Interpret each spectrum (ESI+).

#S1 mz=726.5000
{mz[146.9817] = 100 (C2H5NaO4P+), mz[543.4380] = 100, mz[667.4303] = 63 (C35H65NaO8P+ loss of C3H9N), mz[521.4564] = 45, mz[726.5043] = 38 (precursor), mz[184.0732] = 29, mz[363.2892] = 5, mz[439.2220] = 3, mz[413.2056] = 2}
C38H74NNaO8P+; most likely C38H74NO8P as [M+Na]+. No structure assigned. Likely class: Glycerophospholipids. Retention 2882 s.

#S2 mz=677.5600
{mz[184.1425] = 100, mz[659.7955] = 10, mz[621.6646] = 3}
Ion formula probably C37H78N2O6P+. This ion alone may not settle the call. Much of the strong signal is not assigned to this ion. Retention 2900 s.

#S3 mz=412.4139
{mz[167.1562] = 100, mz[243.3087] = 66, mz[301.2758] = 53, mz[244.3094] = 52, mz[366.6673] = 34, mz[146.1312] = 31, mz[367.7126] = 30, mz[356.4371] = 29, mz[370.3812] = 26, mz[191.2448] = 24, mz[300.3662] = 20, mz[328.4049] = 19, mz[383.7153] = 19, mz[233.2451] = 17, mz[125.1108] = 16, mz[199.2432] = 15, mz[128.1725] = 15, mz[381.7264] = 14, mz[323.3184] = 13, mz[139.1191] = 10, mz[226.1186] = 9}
The ion is C26H54NO2+. This scan alone may not settle the call. Much of the strong signal is not assigned to this ion. Retention 2905 s.

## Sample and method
Organism or sample type: Homo sapiens
MS platform: LTQ Orbitrap Velos
Treatment: icMERS-CoV infection
Method: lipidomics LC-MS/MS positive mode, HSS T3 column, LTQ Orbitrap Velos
Time: 48 h
Material: primary human airway epithelial cells
Study: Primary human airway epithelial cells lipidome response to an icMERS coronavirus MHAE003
